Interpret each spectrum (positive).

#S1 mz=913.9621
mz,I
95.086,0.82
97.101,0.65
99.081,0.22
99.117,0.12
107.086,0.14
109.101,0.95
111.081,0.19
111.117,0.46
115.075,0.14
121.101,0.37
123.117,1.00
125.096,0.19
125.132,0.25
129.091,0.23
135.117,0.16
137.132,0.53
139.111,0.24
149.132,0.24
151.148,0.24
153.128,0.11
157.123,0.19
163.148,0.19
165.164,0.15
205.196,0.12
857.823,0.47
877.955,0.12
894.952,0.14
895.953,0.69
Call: Losses from the precursor: H2O to 895.953. Small ions: 165.164 C12H21+, 163.148 C12H19+, 151.148 C11H19+, 149.132 C11H17+, 137.132 C10H17+, 135.117 C10H15+, 125.132 C9H17+, 123.117 C9H15+, 121.101 C9H13+, 111.117 C8H15+, 109.101 C8H13+, 107.086 C8H11+, 99.117 C7H15+, 97.101 C7H13+, 95.086 C7H11+. No formula scored well. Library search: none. Retention 4421 s.

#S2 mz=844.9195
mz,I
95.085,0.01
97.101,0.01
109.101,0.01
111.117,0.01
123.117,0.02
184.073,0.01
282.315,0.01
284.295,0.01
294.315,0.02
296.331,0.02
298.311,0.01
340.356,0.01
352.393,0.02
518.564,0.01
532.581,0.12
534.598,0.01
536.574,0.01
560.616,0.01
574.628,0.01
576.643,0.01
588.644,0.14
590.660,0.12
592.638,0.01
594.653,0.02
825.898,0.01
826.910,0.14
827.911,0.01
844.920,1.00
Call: Losses from the precursor: H2O to 826.910. Small ions: 123.117 C9H15+, 111.117 C8H15+, 109.101 C8H13+, 97.101 C7H13+, 95.085 C7H11+. No formula scored well. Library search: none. Retention 4426 s.

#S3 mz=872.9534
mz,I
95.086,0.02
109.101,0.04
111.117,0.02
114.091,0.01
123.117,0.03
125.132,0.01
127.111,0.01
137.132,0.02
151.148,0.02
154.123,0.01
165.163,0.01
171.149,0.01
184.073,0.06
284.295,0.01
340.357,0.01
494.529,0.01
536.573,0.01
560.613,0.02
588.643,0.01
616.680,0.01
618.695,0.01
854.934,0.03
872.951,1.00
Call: Small ions: 151.148 C11H19+, 137.132 C10H17+, 125.132 C9H17+, 123.117 C9H15+, 111.117 C8H15+, 109.101 C8H13+, 95.086 C7H11+. No formula scored well. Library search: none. Retention 4457 s.

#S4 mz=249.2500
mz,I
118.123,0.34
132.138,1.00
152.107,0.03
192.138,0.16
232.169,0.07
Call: No formula scored well. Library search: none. Retention 4481 s.

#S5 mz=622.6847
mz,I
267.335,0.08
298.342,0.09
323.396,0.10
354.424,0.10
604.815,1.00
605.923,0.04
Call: Ion formula probably C42H88NO+. Retention 4539 s.

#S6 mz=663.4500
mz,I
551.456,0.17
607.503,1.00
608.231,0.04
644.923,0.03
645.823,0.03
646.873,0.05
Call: Ion formula C42H64O4P+; adduct and structure open. This scan alone may not settle the call. Some main peaks are unassigned, so the spectrum may be mixed. Retention 4590 s.

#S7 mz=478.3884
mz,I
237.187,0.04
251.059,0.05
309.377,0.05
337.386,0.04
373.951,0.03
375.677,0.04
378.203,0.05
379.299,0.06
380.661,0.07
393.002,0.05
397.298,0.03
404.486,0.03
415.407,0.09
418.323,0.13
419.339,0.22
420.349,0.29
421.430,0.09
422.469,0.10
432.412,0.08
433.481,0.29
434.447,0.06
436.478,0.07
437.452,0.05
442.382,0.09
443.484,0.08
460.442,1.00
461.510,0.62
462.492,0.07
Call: Ion formula probably C29H52NO4+. Some main peaks are unassigned, so the spectrum may be mixed. Retention 4592 s.

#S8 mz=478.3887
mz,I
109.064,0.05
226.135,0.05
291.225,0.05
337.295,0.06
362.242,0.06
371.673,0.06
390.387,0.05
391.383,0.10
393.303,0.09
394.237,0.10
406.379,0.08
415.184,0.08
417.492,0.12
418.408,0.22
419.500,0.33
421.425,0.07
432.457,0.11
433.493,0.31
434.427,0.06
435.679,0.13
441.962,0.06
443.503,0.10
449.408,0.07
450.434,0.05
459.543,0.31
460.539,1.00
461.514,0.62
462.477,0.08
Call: Ion formula probably C29H52NO4+. Some main peaks are unassigned, so the spectrum may be mixed. Retention 4661 s.

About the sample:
Species: Homo sapiens
MS platform: LTQ Orbitrap Velos
Time: 36 h
Method: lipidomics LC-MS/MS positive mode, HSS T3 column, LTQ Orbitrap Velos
Treatment: mock infection
Material: primary human airway epithelial cells
Study: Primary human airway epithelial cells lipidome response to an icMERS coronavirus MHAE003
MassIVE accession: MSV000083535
